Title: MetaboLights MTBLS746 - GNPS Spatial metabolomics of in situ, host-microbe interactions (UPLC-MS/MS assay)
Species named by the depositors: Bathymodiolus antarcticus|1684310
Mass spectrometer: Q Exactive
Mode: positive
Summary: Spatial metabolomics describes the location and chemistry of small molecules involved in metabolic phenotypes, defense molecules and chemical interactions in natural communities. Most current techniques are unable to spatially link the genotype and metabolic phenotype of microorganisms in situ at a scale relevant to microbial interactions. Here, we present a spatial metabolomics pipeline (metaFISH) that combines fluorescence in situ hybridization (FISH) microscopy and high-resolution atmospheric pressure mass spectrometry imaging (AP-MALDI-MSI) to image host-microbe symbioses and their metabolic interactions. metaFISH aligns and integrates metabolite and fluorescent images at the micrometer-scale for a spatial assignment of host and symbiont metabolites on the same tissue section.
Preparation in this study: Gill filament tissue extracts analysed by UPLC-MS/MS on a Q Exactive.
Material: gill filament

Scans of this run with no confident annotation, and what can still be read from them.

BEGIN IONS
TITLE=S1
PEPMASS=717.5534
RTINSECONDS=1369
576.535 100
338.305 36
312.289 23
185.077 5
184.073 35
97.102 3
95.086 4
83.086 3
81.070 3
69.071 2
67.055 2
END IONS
Best ion formula, uncertain: C39H78N2O7P+. Confidence 0.65.
Fragment ions: 95.086 C7H11+ | 184.073 C5H15NO4P+ | 576.535 C37H70NO3+

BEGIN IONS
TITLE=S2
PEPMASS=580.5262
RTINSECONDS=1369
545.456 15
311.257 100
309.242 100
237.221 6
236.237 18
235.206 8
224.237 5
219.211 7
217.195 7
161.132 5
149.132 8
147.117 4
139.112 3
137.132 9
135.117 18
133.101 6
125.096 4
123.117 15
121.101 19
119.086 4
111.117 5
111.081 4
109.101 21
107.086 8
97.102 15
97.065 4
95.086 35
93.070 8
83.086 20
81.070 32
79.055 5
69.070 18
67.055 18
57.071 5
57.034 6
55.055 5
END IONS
By mass alone: 161.132 C12H17+, 149.132 C11H17+, 137.132 C10H17+, 135.117 C10H15+, 133.101 C10H13+, 123.117 C9H15+, 121.101 C9H13+, 111.117 C8H15+, 109.101 C8H13+, 107.086 C8H11+, 97.102 C7H13+, 95.086 C7H11+, 93.070 C7H9+, 83.086 C6H11+, 81.070 C6H9+, 69.070 C5H9+, 67.055 C5H7+.

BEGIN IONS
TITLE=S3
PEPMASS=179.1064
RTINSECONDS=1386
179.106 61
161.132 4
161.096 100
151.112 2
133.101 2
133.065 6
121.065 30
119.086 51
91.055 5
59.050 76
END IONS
Ion C11H15O2+, likely [M+H]+ of C11H14O2; structure open. Confidence 0.87.
Fragment ions: 59.050 C3H7O+ | 91.055 C7H7+ (C4H8O2 lost) | 119.086 C9H11+ (C2H4O2 lost) | 121.065 C8H9O+ (C3H6O lost) | 133.065 C9H9O+ (C2H6O lost) | 161.096 C11H13O+ (H2O lost) | 179.106 precursor

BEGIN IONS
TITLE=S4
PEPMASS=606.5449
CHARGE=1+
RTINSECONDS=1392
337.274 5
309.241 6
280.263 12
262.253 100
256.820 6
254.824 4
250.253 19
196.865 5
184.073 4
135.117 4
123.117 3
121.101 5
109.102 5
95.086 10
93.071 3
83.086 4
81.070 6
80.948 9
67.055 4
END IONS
Ion C38H72NO4+, likely [M+H]+ of C38H71NO4; structure open. Confidence 0.90.
Fragment ions: 67.055 C5H7+ | 81.070 C6H9+ | 95.086 C7H11+ | 109.102 C8H13+ | 121.101 C9H13+ | 250.253 C17H32N+ | 262.253 C18H32N+ | 337.274 C21H37O3+

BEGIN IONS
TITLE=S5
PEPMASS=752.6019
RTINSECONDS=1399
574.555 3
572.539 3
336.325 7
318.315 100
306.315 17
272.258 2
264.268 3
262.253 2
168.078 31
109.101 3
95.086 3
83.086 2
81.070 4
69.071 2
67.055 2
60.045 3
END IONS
Best ion formula, uncertain: C44H82NO8+.

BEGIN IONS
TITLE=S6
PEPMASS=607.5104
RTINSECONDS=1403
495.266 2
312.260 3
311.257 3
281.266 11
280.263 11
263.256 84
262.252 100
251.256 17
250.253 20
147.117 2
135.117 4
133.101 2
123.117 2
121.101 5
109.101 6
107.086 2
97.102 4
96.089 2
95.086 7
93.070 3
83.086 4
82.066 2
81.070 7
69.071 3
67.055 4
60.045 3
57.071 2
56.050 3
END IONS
By mass alone: 121.101 C9H13+, 109.101 C8H13+, 95.086 C7H11+, 81.070 C6H9+.

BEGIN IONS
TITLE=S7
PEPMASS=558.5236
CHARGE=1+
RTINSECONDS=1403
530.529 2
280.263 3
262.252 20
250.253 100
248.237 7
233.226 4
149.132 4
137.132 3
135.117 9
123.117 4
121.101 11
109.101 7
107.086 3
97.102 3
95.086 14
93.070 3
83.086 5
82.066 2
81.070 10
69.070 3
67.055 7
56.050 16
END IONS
Best ion formula, uncertain: C37H68NO2+. Confidence 0.89.
Fragment ions: 56.050 C3H6N+ | 67.055 C5H7+ | 81.070 C6H9+ | 83.086 C6H11+ | 95.086 C7H11+ | 109.101 C8H13+ | 121.101 C9H13+ | 135.117 C10H15+ | 233.226 C17H29+ | 248.237 C17H30N+ | 250.253 C17H32N+

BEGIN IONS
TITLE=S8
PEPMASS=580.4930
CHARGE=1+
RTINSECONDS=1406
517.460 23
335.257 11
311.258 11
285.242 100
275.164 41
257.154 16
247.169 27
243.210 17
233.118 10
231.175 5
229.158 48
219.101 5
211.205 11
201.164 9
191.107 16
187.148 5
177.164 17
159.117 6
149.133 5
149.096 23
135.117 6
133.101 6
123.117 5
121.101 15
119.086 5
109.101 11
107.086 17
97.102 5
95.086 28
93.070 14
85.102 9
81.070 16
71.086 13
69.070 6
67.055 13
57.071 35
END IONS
Best ion formula, uncertain: C35H66NO5+. Confidence 0.65.
Fragment ions: 57.071 C4H9+ | 67.055 C5H7+ | 69.070 C5H9+ | 71.086 C5H11+ | 81.070 C6H9+ | 85.102 C6H13+ | 93.070 C7H9+ | 95.086 C7H11+ | 97.102 C7H13+ | 107.086 C8H11+ | 109.101 C8H13+ | 119.086 C9H11+ | 121.101 C9H13+ | 123.117 C9H15+ | 133.101 C10H13+ | 135.117 C10H15+ | 149.096 C10H13O+ | 149.133 C11H17+ | 159.117 C12H15+ | 177.164 C13H21+ | 187.148 C14H19+ | 191.107 C12H15O2+ | 201.164 C15H21+ | 211.205 C14H27O+ | 219.101 C13H15O3+ | 229.158 C16H21O+ | 231.175 C16H23O+ | 233.118 C14H17O3+ | 247.169 C16H23O2+ | 257.154 C17H21O2+
